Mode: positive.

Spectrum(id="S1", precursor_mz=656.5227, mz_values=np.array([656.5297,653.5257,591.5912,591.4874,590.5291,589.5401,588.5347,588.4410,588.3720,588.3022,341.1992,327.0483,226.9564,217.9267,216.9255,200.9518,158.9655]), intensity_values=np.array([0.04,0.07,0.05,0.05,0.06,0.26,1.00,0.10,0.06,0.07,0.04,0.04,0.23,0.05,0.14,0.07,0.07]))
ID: Likely inorganic or metal-containing ion. Retention 9.9 min.

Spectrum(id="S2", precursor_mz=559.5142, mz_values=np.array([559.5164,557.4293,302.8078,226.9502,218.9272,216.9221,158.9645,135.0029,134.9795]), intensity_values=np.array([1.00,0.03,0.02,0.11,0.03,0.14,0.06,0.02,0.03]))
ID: Likely inorganic or metal-containing ion. Retention 9.9 min.

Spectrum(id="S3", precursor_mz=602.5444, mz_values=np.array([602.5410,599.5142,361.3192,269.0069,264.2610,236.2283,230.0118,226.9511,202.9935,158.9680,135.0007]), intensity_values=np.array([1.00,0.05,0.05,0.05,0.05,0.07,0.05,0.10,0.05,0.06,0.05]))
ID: The ion is C37H73NNaO3+. This ion alone may not settle the call. Retention 10.1 min.

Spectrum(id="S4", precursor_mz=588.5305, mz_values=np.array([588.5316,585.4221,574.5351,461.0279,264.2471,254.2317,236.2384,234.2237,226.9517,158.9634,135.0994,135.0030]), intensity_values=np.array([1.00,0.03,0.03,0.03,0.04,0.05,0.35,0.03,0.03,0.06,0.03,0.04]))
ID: A weak lead: Cer 38:4;O2, C38H69NO3, [M+H]+. Retention 9.9 min.

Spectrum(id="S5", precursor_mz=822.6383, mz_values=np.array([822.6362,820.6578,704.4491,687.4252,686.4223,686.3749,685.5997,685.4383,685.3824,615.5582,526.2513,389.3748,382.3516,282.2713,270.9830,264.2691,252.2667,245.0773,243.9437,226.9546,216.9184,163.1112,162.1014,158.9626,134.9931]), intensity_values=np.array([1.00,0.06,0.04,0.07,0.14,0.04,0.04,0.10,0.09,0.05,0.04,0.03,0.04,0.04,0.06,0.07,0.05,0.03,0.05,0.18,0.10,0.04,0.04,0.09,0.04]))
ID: Best ion formula, uncertain: C46H89NNaO9+. This scan alone may not settle the call. Retention 10.0 min.

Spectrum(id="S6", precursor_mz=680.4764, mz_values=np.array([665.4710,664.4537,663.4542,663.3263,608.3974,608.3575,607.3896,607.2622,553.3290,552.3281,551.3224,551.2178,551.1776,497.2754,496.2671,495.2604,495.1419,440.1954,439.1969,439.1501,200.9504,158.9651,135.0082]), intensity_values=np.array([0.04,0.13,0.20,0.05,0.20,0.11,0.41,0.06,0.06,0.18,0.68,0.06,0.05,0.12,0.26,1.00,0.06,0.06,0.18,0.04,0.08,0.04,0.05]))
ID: Mass differences fit NH3 to 663.4542. Likely Tris(2,4-di-tert-butylphenyl)phosphate, CC(C)(C)c1ccc(OP(=O)(Oc2ccc(C(C)(C)C)cc2C(C)(C)C)Oc2ccc(C(C)(C)C)cc2C(C)(C)C)c(C(C)(C)C)c1 (C42H63O4P, [M+NH4]+). Likely class: Organic phosphoric acids and derivatives. Retention 9.8 min.
Chance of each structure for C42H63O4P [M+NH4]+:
- Tris(2,4-di-tert-butylphenyl)phosphate, CC(C)(C)c1ccc(OP(=O)(Oc2ccc(C(C)(C)C)cc2C(C)(C)C)Oc2ccc(C(C)(C)C)cc2C(C)(C)C)c(C(C)(C)C)c1 0.77
- other 0.23

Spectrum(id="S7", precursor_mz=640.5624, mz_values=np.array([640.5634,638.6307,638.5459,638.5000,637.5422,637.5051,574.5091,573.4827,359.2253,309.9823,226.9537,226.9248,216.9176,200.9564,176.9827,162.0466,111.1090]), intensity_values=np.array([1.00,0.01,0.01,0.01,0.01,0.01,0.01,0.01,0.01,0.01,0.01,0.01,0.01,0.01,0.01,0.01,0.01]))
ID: Best ion formula, uncertain: C40H75NNaO3+. This ion alone may not settle the call. Retention 10.0 min.

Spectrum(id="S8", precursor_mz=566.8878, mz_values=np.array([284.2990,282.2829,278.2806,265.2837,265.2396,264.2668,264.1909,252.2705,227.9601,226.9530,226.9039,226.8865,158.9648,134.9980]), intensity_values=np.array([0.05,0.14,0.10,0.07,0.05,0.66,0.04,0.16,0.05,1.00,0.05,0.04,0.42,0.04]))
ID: Likely inorganic or metal-containing ion. This scan alone may not settle the call. Retention 9.9 min.

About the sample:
Source given for the study: animalia
MS platform: maXis
Preparation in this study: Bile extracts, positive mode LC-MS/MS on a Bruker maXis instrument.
Method: positive mode LC-MS/MS, maXis
Material: bile
Dataset: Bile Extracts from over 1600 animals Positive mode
